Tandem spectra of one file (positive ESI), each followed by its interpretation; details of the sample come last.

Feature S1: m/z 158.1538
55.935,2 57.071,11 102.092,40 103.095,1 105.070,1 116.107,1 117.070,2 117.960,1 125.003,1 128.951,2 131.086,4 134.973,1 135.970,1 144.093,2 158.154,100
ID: Likely formula C9H19NO ([M+H]+, ion C9H20NO+). A better scan would help confirm this. It comes off at 4.6 min.
Assigned peaks: 158.154 = C9H20NO+ (precursor); 102.092 = C5H12NO+ loss of C4H8; 57.071 = C4H9+

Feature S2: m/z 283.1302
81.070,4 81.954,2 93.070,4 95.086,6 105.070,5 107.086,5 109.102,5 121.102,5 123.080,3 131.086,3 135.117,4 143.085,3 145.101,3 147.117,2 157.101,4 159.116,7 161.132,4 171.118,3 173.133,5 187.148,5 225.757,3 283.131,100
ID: Tentative composition C16H20NaO3+. Another ion of the same compound would help confirm this. It comes off at 4.6 min.
Assigned peaks: 283.131 = C16H20NaO3+ (precursor); 187.148 = C14H19+ loss of C2HNaO3; 173.133 = C13H17+; 171.118 = C13H15+; 161.132 = C12H17+; 159.116 = C12H15+; 157.101 = C12H13+; 147.117 = C11H15+; 145.101 = C11H13+; 143.085 = C11H11+; 135.117 = C10H15+; 131.086 = C10H11+; 123.080 = C8H11O+; 121.102 = C9H13+; 109.102 = C8H13+; 107.086 = C8H11+; 105.070 = C8H9+; 95.086 = C7H11+; 93.070 = C7H9+; 81.070 = C6H9+

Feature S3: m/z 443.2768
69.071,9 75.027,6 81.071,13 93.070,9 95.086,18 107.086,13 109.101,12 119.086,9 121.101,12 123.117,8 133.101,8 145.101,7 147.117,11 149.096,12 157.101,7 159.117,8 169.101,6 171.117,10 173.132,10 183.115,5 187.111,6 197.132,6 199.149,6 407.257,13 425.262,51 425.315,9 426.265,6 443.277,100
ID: Precursor loses 2 H2O to 407.257. By mass alone: 171.117 C13H15+, 169.101 C13H13+, 159.117 C12H15+, 157.101 C12H13+, 149.096 C10H13O+, 147.117 C11H15+, 145.101 C11H13+, 133.101 C10H13+, 123.117 C9H15+, 121.101 C9H13+, 119.086 C9H11+, 109.101 C8H13+, 107.086 C8H11+, 95.086 C7H11+, 93.070 C7H9+, 81.071 C6H9+, 69.071 C5H9+. No formula scored well. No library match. It comes off at 4.6 min.

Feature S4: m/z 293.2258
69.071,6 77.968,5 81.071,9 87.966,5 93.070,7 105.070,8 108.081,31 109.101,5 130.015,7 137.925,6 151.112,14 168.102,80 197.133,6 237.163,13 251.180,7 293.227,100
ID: Tentative composition C22H29+. Another ion of the same compound would help confirm this. Some main peaks are unassigned, so the spectrum may be mixed. It comes off at 4.6 min.

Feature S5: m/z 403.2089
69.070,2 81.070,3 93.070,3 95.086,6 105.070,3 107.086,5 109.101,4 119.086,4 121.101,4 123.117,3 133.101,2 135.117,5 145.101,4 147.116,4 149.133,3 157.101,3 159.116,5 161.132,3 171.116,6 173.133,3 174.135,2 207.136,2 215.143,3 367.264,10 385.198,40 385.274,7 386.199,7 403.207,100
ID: By mass alone: 174.135 C6H16N5O+, 173.133 C13H17+, 161.132 C12H17+, 157.101 C12H13+, 149.133 C11H17+, 135.117 C10H15+, 133.101 C10H13+, 123.117 C9H15+, 121.101 C9H13+, 119.086 C9H11+, 109.101 C8H13+, 107.086 C8H11+, 105.070 C8H9+, 95.086 C7H11+, 93.070 C7H9+, 81.070 C6H9+, 69.070 C5H9+. Ranked ion formulas (unconfirmed): C21H32NaO6+ (63% of fragment height); C19H27N6O4+ (63% of fragment height). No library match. It comes off at 4.7 min.

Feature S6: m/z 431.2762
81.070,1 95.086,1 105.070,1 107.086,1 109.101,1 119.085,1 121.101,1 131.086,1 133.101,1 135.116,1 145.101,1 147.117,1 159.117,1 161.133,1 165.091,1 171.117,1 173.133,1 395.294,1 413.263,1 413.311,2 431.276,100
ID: Likely formula C24H40O5 ([M+Na]+, ion C24H40NaO5+). Likely class: Steroids and steroid derivatives. It comes off at 4.7 min.
Assigned peaks: 431.276 = C24H40NaO5+ (precursor); 173.133 = C13H17+; 171.117 = C13H15+; 165.091 = C10H13O2+; 161.133 = C12H17+; 159.117 = C12H15+; 147.117 = C11H15+; 145.101 = C11H13+; 135.116 = C10H15+; 133.101 = C10H13+; 131.086 = C10H11+; 121.101 = C9H13+; 119.085 = C9H11+; 109.101 = C8H13+; 107.086 = C8H11+; 105.070 = C8H9+; 95.086 = C7H11+; 81.070 = C6H9+

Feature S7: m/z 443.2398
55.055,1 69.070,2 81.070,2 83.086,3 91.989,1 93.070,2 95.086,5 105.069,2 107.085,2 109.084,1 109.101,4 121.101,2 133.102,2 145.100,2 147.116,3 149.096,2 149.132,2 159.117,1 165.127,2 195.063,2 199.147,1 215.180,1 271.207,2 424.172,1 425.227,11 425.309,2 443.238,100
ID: By mass alone: 165.127 C11H17O+, 159.117 C12H15+, 121.101 C9H13+, 109.101 C8H13+, 107.085 C8H11+, 95.086 C7H11+, 93.070 C7H9+, 83.086 C6H11+, 81.070 C6H9+, 69.070 C5H9+. No formula scored well. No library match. It comes off at 4.5 min.

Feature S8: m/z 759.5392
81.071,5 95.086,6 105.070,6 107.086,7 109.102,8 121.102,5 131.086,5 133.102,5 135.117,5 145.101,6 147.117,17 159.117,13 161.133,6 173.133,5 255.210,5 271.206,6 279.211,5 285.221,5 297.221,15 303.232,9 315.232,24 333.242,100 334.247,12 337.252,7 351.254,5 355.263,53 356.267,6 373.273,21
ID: By mass alone: 161.133 C12H17+, 159.117 C12H15+, 147.117 C11H15+, 145.101 C11H13+, 135.117 C10H15+, 131.086 C10H11+, 121.102 C9H13+, 109.102 C8H13+, 107.086 C8H11+, 105.070 C8H9+, 95.086 C7H11+, 81.071 C6H9+. No formula scored well. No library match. It comes off at 4.5 min.

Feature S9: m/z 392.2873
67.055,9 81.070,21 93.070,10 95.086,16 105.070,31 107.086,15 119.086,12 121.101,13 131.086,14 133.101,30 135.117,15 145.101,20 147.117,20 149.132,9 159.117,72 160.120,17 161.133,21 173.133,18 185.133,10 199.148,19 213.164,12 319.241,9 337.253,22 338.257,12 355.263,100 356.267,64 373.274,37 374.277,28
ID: Likely formula C24H38O4 ([M+H]+, ion C24H39O4+). Likely class: Steroids and steroid derivatives. The selected precursor is its M+1 isotope peak. It comes off at 4.7 min.

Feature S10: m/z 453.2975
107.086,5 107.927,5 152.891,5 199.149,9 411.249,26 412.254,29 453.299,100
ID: Tentative composition C27H42NaO4+. A better scan would help confirm this. It comes off at 4.9 min.

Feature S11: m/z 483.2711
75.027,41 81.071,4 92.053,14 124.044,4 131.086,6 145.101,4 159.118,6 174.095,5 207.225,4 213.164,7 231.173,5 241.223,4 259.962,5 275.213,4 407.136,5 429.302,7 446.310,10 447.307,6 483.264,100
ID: By mass alone: 159.118 C12H15+, 131.086 C10H11+, 81.071 C6H9+. No formula scored well. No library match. It comes off at 4.6 min.

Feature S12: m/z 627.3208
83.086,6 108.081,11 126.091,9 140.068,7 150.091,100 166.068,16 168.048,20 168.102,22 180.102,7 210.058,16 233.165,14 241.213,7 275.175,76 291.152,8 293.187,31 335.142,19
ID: Tentative composition C33H47N4O6S+. It comes off at 4.6 min.
Assigned peaks: 293.187 = C16H25N2O3+; 291.152 = C16H23N2OS+; 275.175 = C16H23N2O2+; 233.165 = C14H21N2O+; 180.102 = C10H14NO2+; 168.102 = C9H14NO2+; 168.048 = C8H10NOS+; 166.068 = C9H12NS+; 150.091 = C9H12NO+; 126.091 = C7H12NO+; 108.081 = C7H10N+; 83.086 = C6H11+

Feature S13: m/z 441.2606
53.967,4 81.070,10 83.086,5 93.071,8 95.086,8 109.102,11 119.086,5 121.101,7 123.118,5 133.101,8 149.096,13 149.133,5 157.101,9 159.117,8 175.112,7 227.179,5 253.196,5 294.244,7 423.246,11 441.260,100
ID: Tentative composition C25H38NaO5+. It comes off at 4.7 min.
Assigned peaks: 441.260 = C25H38NaO5+ (precursor); 253.196 = C19H25+; 227.179 = C17H23+; 175.112 = C12H15O+; 159.117 = C12H15+; 157.101 = C12H13+; 149.133 = C11H17+; 149.096 = C10H13O+; 133.101 = C10H13+; 123.118 = C9H15+; 121.101 = C9H13+; 119.086 = C9H11+; 109.102 = C8H13+; 95.086 = C7H11+; 93.071 = C7H9+; 83.086 = C6H11+; 81.070 = C6H9+

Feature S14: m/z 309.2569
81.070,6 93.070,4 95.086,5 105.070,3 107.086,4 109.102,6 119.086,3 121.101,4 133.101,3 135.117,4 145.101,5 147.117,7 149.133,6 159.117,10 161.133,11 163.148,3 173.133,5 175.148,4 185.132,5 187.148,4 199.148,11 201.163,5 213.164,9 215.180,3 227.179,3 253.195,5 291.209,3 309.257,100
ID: Tentative composition C23H33+. This spectrum alone may not be enough to confirm it. It comes off at 4.5 min.
Assigned peaks: 309.257 = C23H33+ (precursor); 253.195 = C19H25+ loss of C4H8; 215.180 = C16H23+ loss of C7H10; 213.164 = C16H21+ loss of C7H12; 201.163 = C15H21+; 199.148 = C15H19+; 187.148 = C14H19+; 185.132 = C14H17+; 175.148 = C13H19+; 173.133 = C13H17+; 163.148 = C12H19+; 161.133 = C12H17+; 159.117 = C12H15+; 149.133 = C11H17+; 147.117 = C11H15+; 145.101 = C11H13+; 135.117 = C10H15+; 133.101 = C10H13+; 121.101 = C9H13+; 119.086 = C9H11+; 109.102 = C8H13+; 107.086 = C8H11+; 105.070 = C8H9+; 95.086 = C7H11+; 93.070 = C7H9+; 81.070 = C6H9+

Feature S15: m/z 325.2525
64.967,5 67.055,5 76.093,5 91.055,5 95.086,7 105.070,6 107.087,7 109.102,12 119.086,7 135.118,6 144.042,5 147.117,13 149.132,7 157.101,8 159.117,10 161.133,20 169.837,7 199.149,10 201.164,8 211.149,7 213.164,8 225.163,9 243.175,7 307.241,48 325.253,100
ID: The ion is C23H33O+. It comes off at 4.7 min.
Assigned peaks: 325.253 = C23H33O+ (precursor); 243.175 = C17H23O+ loss of C6H10; 213.164 = C16H21+; 211.149 = C16H19+; 201.164 = C15H21+; 199.149 = C15H19+; 161.133 = C12H17+; 159.117 = C12H15+; 157.101 = C12H13+; 149.132 = C11H17+; 147.117 = C11H15+; 135.118 = C10H15+; 119.086 = C9H11+; 109.102 = C8H13+; 107.087 = C8H11+; 105.070 = C8H9+; 95.086 = C7H11+; 91.055 = C7H7+; 67.055 = C5H7+
Candidates, with the chance of each: CC12CCC(O)CC1=CCC1C2CCC2(C)C1CC1CCCC(=O)C12 as [M+H-H2O]+, p=6%; CC12CCC(O)CC1CCC1C2CCC23CC4CC4C(=O)C2CCC13 as [M+H-H2O]+, p=5%; CC12CCC3C(C(=O)CC4CC(O)CCC43C)C1CCC2CCCC=O as [M+H-2H2O]+, p=3%; something else, p=86%

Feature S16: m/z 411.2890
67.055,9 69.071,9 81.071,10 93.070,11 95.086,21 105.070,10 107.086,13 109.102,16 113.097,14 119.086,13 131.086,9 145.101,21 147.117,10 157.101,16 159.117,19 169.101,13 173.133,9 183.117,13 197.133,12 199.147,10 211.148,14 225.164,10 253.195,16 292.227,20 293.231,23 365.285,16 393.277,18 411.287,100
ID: Precursor loses CH2O2 to 365.285. By mass alone: 173.133 C13H17+, 169.101 C13H13+, 159.117 C12H15+, 157.101 C12H13+, 147.117 C11H15+, 145.101 C11H13+, 131.086 C10H11+, 119.086 C9H11+, 113.097 C7H13O+, 109.102 C8H13+, 107.086 C8H11+, 105.070 C8H9+, 95.086 C7H11+, 93.070 C7H9+, 81.071 C6H9+, 69.071 C5H9+. No formula scored well. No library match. It comes off at 4.6 min.

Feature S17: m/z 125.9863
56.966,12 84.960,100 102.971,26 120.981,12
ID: Likely calcium adduct ion: CaC3H4NO2+. It comes off at 4.8 min.

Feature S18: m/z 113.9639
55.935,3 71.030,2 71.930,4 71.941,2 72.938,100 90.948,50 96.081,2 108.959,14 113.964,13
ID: Likely iron adduct ion: FeC2H4NO+. It comes off at 4.7 min.

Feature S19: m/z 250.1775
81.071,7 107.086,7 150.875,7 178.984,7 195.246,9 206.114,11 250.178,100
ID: The ion is C13H25NNaO2+. Another ion of the same compound would help confirm this. It comes off at 4.7 min.

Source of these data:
Sample origin: Rattus norvegicus
Instrument: Q Exactive
Extract: methanol-water methanol-water (1:1)
Latitude and longitude as deposited: 42.06 N, 87.67 W
Treatment: prebiotic diet (GOS and polydextrose)
Strain: Sprague Dawley
Time: time point 4
Material: feces
Method: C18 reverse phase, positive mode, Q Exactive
Sleep: sleep deprivation
Title: ONR Primary - Stool and Plasma
MassIVE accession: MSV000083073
